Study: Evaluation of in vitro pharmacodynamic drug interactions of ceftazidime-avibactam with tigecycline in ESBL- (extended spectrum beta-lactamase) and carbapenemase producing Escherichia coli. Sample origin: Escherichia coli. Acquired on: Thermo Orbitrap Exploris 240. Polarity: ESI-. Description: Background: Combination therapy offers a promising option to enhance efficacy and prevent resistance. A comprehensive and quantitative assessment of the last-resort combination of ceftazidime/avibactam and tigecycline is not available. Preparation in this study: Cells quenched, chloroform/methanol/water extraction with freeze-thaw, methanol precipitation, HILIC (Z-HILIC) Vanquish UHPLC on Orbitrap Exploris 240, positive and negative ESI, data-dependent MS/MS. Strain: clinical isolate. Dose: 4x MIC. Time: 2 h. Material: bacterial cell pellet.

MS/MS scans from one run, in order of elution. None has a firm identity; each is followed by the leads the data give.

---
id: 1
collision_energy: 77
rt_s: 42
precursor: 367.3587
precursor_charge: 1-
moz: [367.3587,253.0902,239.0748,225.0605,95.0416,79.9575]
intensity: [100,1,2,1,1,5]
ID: Ion formula probably C24H47O2-.

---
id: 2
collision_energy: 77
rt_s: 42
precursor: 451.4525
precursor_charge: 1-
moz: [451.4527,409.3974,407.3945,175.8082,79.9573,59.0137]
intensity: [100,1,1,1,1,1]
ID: Ion formula probably C30H59O2-.

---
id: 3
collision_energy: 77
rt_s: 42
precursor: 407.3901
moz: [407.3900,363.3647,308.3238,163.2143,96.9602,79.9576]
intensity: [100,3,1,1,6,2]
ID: Ion formula probably C27H51O2-. A better scan would help confirm this.

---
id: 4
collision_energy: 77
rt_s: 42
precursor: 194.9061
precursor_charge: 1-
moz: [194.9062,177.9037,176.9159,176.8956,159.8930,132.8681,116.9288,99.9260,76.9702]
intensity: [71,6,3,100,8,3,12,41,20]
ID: Likely inorganic or metal-containing ion. Confidence 0.80.

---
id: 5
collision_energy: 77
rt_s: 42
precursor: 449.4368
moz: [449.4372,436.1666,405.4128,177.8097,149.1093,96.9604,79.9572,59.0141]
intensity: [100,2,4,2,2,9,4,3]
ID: Ion formula C30H57O2-; adduct and structure open. A better scan would help confirm this.

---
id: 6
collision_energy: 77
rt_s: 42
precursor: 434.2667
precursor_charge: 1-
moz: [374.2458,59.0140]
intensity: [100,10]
ion: ["C21H32N3O3- (C2H4O2 lost)","C2H3O2-"]
ID: Ion C23H36N3O5-, likely [M+CH3COO]- of C21H33N3O3; structure open. Class: Benzene and substituted derivatives. Confidence 0.78.
Ranked candidates for C21H33N3O3 [M+CH3COO]-: CC(C)(C)C(=O)Nc1cc(NC(=O)C(C)(C)C)cc(NC(=O)C(C)(C)C)c1 49%; N-[3,5-bis(3-methylbutanoylamino)phenyl]-3-methylbutanamide, CC(C)CC(=O)Nc1cc(NC(=O)CC(C)C)cc(NC(=O)CC(C)C)c1 4%; not listed 47%

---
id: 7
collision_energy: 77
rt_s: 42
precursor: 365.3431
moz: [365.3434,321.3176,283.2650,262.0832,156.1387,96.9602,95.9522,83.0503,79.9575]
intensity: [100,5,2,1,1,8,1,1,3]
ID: Ion formula probably C24H45O2-.

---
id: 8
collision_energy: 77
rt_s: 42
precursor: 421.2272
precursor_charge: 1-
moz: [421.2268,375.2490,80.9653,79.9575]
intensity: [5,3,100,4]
ion: ["precursor",null,"HO3S-",null]
ID: Tentatively Docusate, CCCCC(CC)COC(=O)CC(C(=O)OCC(CC)CCCC)S(=O)(=O)O (C20H38O7S, [M-H]-). Class: Fatty Acyls. Confidence 0.52.
Ranked candidates for C20H38O7S [M-H]-: Docusate, CCCCC(CC)COC(=O)CC(C(=O)OCC(CC)CCCC)S(=O)(=O)O 52%; 1,4-dioctoxy-1,4-dioxobutane-2-sulfonic acid, CCCCCCCCOC(=O)CC(C(=O)OCCCCCCCC)S(=O)(=O)O 10%; CC(COC(=O)CC(C(=O)OCC(C)CC(C)(C)C)S(=O)(=O)O)CC(C)(C)C 6%; CCCC(C)C(CC)OC(=O)CC(C(=O)OC(CC)C(C)CCC)S(=O)(=O)O 5%; not listed 27%
